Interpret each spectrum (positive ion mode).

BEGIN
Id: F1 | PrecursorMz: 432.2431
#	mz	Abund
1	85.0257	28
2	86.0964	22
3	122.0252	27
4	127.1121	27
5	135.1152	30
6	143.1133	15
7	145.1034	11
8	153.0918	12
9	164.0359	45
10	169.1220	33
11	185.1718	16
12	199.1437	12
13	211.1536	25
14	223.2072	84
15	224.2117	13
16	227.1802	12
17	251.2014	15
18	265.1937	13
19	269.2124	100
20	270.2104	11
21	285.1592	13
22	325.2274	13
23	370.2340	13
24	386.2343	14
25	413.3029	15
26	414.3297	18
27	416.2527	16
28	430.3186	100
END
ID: Ion formula C21H38NO6S+; adduct and structure open. This scan alone may not settle the call. Elutes at 365 s.

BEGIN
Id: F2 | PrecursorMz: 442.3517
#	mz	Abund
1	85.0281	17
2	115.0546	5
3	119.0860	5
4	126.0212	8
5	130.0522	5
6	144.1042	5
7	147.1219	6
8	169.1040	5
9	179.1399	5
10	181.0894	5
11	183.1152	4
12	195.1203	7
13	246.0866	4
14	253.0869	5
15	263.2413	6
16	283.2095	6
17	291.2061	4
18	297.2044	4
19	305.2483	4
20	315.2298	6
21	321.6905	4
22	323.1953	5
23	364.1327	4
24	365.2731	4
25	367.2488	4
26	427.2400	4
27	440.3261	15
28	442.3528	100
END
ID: Ion formula probably C25H48NO5+. This scan alone may not settle the call. Elutes at 365 s.

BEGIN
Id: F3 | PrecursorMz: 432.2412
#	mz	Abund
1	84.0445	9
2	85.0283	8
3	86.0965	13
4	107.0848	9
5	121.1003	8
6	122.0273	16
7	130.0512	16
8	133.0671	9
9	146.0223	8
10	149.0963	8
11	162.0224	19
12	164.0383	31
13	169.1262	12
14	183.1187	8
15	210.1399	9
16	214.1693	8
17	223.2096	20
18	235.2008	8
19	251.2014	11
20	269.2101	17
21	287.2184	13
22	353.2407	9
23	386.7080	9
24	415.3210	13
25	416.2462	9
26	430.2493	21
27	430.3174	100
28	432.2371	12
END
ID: Ion formula probably C21H38NO6S+. Much of the strong signal is not assigned to this ion. Elutes at 366 s.

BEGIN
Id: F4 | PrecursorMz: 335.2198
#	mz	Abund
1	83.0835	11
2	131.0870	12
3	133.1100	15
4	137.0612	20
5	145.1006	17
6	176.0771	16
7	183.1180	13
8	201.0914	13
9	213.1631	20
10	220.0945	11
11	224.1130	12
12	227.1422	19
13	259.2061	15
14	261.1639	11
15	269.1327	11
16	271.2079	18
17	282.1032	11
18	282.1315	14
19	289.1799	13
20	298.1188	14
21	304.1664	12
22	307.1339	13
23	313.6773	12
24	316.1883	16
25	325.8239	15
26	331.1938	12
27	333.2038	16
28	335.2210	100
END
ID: Ion formula probably C20H31O4+. Possibly formed in the source. Elutes at 366 s.

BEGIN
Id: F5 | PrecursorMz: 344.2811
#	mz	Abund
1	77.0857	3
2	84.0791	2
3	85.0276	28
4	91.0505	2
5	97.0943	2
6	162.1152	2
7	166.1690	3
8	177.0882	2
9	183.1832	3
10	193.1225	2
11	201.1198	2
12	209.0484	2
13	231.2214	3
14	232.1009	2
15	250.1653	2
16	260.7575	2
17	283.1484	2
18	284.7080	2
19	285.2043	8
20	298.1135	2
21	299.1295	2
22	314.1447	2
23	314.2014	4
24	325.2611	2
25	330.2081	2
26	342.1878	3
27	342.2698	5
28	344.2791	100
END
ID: Ion formula probably C19H38NO4+. Elutes at 366 s.
Peaks:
- 85.0276: C4H5O2+
- 285.2043: C16H29O4+ loss of C3H9N
- 344.2791: C19H38NO4+ (precursor)

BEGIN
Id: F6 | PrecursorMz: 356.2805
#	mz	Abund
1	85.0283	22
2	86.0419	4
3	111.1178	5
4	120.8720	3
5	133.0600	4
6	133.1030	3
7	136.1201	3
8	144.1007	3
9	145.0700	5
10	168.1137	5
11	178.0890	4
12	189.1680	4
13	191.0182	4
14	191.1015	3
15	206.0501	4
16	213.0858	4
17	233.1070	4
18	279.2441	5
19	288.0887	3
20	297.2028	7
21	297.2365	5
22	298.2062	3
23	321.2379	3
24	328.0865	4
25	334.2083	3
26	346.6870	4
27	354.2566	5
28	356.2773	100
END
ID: Ion formula probably C20H38NO4+. Elutes at 367 s.

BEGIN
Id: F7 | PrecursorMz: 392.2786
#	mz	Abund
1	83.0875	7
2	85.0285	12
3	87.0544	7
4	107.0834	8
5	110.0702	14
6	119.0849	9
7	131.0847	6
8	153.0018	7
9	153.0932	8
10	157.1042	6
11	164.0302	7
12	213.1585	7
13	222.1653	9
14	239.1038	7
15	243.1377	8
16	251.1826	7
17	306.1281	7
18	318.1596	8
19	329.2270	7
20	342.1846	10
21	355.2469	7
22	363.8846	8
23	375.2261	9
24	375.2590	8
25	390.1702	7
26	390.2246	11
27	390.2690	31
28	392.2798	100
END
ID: Ion formula probably C23H38NO4+. Elutes at 367 s.

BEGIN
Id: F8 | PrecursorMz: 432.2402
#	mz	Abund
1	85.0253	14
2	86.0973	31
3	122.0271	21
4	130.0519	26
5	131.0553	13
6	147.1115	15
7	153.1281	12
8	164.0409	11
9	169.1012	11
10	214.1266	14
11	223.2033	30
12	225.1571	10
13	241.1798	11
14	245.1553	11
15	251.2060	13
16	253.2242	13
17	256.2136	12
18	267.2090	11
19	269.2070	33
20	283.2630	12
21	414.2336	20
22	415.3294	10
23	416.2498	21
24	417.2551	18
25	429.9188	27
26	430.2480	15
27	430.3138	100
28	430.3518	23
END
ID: Ion formula C21H38NO6S+; adduct and structure open. This scan alone may not settle the call. Elutes at 367 s.

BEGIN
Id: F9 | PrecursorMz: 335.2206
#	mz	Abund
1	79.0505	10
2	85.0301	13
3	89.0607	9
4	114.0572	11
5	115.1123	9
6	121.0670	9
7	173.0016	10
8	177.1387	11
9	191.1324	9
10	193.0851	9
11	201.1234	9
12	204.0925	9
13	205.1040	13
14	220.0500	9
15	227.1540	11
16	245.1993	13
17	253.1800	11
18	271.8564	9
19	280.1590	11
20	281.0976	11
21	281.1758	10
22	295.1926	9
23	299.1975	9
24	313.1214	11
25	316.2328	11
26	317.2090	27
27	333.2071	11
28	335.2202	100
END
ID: Ion formula probably C20H31O4+. Possibly formed in the source. Elutes at 367 s.

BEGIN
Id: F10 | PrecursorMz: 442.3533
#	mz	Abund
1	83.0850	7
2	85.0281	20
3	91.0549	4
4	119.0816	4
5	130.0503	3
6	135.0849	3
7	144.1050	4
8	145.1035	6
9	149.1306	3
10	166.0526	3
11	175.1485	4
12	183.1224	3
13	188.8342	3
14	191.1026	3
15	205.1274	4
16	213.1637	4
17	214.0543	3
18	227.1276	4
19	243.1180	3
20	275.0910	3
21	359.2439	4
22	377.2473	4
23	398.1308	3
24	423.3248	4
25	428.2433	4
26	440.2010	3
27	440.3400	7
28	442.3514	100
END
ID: Ion formula probably C25H48NO5+. Elutes at 368 s.

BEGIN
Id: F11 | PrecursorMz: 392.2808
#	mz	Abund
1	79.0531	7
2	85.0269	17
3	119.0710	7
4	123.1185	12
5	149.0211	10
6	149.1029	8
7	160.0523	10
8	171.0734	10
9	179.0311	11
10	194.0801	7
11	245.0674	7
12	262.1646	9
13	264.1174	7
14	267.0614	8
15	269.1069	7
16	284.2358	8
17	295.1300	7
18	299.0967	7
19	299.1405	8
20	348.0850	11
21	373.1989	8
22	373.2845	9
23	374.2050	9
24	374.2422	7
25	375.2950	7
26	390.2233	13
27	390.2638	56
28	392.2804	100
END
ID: Ion formula probably C23H38NO4+. This scan alone may not settle the call. Elutes at 368 s.

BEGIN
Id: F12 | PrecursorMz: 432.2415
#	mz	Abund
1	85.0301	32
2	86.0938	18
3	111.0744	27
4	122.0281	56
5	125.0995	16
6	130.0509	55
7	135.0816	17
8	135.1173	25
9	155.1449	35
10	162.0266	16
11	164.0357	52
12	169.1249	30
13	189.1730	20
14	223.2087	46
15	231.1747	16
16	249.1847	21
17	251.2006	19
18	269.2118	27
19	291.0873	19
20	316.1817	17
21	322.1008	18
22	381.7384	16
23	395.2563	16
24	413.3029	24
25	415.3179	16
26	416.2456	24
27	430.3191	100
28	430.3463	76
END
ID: Ion formula probably C21H38NO6S+. Elutes at 368 s.

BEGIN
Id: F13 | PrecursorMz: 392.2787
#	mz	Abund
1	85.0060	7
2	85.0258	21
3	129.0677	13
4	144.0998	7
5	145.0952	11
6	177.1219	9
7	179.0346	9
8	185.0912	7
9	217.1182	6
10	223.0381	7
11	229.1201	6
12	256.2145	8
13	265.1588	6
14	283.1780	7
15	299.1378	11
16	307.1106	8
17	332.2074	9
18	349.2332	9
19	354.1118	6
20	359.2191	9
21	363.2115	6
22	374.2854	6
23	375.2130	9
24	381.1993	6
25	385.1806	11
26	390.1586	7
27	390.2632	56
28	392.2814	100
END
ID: Ion formula probably C23H38NO4+. This scan alone may not settle the call. Elutes at 369 s.

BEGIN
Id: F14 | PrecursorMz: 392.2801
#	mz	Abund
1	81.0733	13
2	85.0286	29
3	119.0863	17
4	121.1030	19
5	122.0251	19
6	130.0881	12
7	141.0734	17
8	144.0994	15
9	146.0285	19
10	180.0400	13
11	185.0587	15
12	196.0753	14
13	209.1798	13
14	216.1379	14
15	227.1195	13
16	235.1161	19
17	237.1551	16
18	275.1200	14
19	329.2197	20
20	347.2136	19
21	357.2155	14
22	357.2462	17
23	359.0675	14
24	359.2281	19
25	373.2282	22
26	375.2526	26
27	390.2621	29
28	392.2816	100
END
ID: Ion formula C23H38NO4+; adduct and structure open. Much of the strong signal is not assigned to this ion. Elutes at 370 s.

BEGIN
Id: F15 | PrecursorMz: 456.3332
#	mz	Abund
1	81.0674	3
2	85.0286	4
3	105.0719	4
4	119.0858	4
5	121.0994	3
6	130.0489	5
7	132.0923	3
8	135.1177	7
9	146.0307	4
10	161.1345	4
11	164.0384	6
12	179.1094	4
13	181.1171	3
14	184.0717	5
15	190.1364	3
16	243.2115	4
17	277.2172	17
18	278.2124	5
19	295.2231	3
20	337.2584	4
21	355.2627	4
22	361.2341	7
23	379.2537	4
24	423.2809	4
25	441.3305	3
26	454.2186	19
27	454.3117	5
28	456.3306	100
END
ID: Ion formula probably C25H46NO6+. This scan alone may not settle the call. Elutes at 371 s.

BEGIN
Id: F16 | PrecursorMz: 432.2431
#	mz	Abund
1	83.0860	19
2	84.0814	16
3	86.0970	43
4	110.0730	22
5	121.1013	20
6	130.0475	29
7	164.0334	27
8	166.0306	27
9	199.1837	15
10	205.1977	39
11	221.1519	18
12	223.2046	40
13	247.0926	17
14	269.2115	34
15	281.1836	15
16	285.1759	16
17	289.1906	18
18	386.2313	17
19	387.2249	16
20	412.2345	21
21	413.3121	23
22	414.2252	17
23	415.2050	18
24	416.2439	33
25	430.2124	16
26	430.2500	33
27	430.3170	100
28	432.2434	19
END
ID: Ion formula probably C21H38NO6S+. This scan alone may not settle the call. Elutes at 371 s.

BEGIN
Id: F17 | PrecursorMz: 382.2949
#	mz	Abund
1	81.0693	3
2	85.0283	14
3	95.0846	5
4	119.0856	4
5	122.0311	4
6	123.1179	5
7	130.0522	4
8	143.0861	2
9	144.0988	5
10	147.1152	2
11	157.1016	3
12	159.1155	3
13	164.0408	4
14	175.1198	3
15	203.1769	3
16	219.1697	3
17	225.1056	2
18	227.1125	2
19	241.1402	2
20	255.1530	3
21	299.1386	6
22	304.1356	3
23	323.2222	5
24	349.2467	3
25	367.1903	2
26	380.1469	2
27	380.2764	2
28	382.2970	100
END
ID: Ion formula C22H40NO4+; adduct and structure open. Elutes at 372 s.

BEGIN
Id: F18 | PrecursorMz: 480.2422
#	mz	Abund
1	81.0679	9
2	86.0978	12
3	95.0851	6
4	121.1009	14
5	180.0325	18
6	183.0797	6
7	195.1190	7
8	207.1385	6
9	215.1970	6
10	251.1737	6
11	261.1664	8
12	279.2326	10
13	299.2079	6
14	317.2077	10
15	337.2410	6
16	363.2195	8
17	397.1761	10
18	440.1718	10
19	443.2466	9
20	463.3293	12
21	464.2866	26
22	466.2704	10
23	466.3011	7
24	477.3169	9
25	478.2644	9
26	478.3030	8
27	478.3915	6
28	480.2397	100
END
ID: Low-mass fragments fit 121.1009 C9H13+, 95.0851 C7H11+. No confident formula. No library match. Elutes at 372 s.

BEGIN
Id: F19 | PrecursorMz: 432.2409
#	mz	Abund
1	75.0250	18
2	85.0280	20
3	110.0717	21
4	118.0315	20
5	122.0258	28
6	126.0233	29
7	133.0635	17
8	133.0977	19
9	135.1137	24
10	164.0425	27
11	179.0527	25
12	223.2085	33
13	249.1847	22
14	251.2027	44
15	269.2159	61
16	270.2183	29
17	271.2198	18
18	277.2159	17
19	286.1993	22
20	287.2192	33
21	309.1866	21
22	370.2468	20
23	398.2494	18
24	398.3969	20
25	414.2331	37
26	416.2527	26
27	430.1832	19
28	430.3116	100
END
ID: Ion formula probably C21H38NO6S+. Elutes at 372 s.

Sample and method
Organism: Mus musculus
MS platform: maXis
Preparation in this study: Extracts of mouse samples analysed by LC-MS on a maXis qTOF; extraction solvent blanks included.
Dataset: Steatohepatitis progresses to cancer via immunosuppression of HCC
